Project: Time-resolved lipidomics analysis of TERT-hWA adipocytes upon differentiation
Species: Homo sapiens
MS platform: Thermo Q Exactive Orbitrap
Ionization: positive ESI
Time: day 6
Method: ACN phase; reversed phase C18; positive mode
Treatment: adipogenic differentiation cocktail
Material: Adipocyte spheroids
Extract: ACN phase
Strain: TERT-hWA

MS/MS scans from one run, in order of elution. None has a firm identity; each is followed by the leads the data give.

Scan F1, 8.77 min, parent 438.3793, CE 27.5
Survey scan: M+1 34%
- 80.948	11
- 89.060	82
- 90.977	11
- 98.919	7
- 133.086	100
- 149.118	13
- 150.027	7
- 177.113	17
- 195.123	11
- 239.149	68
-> Likely formula C23H48O6 ([M+NH4]+, ion C23H52NO6+). Confidence 0.87.
Peak formulas, by exact mass: 149.118 C7H17O3+ | 195.123 C8H19O5+ | 239.149 C10H23O6+
Chance of each structure for C23H48O6 [M+NH4]+: 2-[2-[2-[2-(2-tridecoxyethoxy)ethoxy]ethoxy]ethoxy]ethanol, CCCCCCCCCCCCCOCCOCCOCCOCCOCCO (13%) | CCCCCCCCCCCC(C)OCCOCCOCCOCCOCCO (in silico) (8%) | CCCCCCCC(CCCCC)OCCOCCOCCOCCOCCO (3%) | none of these (76%)

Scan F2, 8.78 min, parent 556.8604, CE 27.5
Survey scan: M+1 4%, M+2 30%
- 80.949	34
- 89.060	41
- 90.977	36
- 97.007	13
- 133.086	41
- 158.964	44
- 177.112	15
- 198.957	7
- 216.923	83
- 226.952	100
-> Likely inorganic or metal-containing ion. Confidence 0.80.

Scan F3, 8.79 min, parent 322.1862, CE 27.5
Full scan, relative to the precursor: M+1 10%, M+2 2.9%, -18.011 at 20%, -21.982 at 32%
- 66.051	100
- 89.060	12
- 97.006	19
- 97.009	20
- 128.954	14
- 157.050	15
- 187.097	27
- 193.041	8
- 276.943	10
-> Fragments with one fitting formula: 89.060 C4H9O2+. No confident formula. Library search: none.

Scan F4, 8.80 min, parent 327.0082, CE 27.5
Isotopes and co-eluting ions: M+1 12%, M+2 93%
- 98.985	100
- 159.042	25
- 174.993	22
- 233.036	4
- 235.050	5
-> Tentative composition C9H19Cl3O4P+.

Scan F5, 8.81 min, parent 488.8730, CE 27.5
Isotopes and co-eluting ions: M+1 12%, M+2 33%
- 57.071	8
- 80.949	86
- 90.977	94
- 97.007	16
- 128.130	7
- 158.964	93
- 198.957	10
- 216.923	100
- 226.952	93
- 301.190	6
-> Likely inorganic or metal-containing ion. Confidence 0.80.

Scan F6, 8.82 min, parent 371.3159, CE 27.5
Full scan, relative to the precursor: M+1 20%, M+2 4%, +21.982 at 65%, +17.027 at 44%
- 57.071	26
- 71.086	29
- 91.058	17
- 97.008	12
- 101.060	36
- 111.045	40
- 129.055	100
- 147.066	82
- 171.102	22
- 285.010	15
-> [M+H]+ of C22H42O4, probably Di(2-ethylhexyl) adipate, CCCCC(CC)COC(=O)CCCCC(=O)OCC(CC)CCCC. Confidence 0.85.
Peak formulas, by exact mass: 57.071 C4H9+ (*CCCC) | 71.086 C5H11+ | 101.060 C5H9O2+ | 111.045 C6H7O2+ | 129.055 C6H9O3+ | 147.066 C6H11O4+ | 171.102 C9H15O3+
Chance of each structure for C22H42O4 [M+H]+: Di(2-ethylhexyl) adipate, CCCCC(CC)COC(=O)CCCCC(=O)OCC(CC)CCCC (85%) | none of these (15%)

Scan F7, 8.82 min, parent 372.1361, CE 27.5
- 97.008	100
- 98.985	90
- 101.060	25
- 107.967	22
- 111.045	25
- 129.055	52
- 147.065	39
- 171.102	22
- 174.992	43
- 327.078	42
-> Losses from the precursor: C2H7N to 327.078. Fragments with one fitting formula: 171.102 C9H15O3+, 147.065 C6H11O4+, 129.055 C6H9O3+, 111.045 C6H7O2+, 101.060 C5H9O2+. No confident formula. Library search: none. The spectrum may be mixed.

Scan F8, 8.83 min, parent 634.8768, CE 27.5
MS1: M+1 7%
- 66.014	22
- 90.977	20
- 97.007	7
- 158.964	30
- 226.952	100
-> Likely inorganic or metal-containing ion. Confidence 0.80.
